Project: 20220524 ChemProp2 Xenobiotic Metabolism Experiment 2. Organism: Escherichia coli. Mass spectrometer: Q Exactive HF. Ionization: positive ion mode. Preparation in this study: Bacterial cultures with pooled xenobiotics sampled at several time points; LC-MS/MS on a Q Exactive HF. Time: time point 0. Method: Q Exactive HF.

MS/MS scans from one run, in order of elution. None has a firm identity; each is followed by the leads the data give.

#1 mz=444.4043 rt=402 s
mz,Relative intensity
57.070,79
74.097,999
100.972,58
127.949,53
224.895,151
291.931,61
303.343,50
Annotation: Ion formula C26H54NO4+; adduct and structure open. A better scan would help confirm this. Estimated probability 0.92.
Assigned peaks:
74.097 C4H12N+
57.070 C4H9+
Structure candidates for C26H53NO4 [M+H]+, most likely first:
0.19 (1-hydroxy-3-octadecoxypropan-2-yl) N-butylcarbamate, CCCCCCCCCCCCCCCCCCOCC(CO)OC(=O)NCCCC
0.81 other

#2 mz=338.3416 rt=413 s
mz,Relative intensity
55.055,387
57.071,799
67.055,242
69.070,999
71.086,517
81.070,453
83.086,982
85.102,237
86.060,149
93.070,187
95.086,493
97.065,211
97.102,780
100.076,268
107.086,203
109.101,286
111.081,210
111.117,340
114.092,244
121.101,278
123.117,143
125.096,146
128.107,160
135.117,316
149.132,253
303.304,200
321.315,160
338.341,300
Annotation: Ion C22H44NO+, likely [M+H]+ of C22H43NO; structure open. Likely class: Fatty Acyls. Estimated probability 0.93.
Assigned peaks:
338.341 C22H44NO+ (precursor)
321.315 C22H41O+
303.304 C22H39+
149.132 C11H17+
135.117 C10H15+
128.107 C7H14NO+
125.096 C8H13O+
123.117 C9H15+
121.101 C9H13+
114.092 C6H12NO+
111.117 C8H15+
111.081 C7H11O+
109.101 C8H13+
107.086 C8H11+
100.076 C5H10NO+
97.102 C7H13+
97.065 C6H9O+
95.086 C7H11+
93.070 C7H9+
86.060 C4H8NO+
85.102 C6H13+
83.086 C6H11+
81.070 C6H9+
71.086 C5H11+
69.070 C5H9+
67.055 C5H7+
57.071 C4H9+
55.055 C4H7+

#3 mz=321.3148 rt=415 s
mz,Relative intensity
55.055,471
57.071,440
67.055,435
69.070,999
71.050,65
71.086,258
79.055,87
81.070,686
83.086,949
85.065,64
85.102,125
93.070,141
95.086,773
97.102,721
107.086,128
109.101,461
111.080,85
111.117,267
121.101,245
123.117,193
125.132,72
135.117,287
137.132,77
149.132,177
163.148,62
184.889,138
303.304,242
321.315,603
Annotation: Ion C22H41O+, likely [M+H-H2O]+ of C22H42O2; structure open. Likely class: Fatty Acyls. Estimated probability 0.86.
Assigned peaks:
321.315 C22H41O+ (precursor)
303.304 C22H39+
163.148 C12H19+
149.132 C11H17+
137.132 C10H17+
135.117 C10H15+
125.132 C9H17+
123.117 C9H15+
121.101 C9H13+
111.117 C8H15+
111.080 C7H11O+
109.101 C8H13+
107.086 C8H11+
97.102 C7H13+
95.086 C7H11+
93.070 C7H9+
85.102 C6H13+
85.065 C5H9O+
83.086 C6H11+
81.070 C6H9+
79.055 C6H7+
71.086 C5H11+
71.050 C4H7O+
69.070 C5H9+
67.055 C5H7+
57.071 C4H9+
55.055 C4H7+

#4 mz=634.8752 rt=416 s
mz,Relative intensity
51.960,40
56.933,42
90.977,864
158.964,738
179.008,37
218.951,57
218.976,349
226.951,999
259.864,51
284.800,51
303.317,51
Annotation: Likely inorganic or metal-containing ion. Estimated probability 0.80.

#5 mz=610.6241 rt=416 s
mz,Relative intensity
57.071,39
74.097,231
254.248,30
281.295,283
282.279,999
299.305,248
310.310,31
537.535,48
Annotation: Tentative formulas, best first: C38H80N3O2+ (score 0.85, explains 72%). If right, neutral C38H79N3O2, [M+H]+. If C38H80N3O2+: peaks explained: 537.535 C34H69N2O2+, 299.305 C18H39N2O+, 282.279 C18H36NO+, 281.295 C18H37N2+, 74.097 C4H12N+.

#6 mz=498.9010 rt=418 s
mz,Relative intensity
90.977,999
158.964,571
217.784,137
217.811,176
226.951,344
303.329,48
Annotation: Reads as salt cluster ion (C7H3O10F6Na6+). Estimated probability 0.96.

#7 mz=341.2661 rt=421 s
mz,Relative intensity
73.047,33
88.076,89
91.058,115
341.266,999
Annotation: Ion formula C18H38NaO4+; adduct and structure open. Another ion of the same compound would help confirm this.

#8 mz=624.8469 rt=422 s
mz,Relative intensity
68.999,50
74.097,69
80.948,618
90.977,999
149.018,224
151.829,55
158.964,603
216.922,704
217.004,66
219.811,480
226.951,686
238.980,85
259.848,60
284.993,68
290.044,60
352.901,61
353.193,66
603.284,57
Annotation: Likely inorganic or metal-containing ion. Estimated probability 0.80.
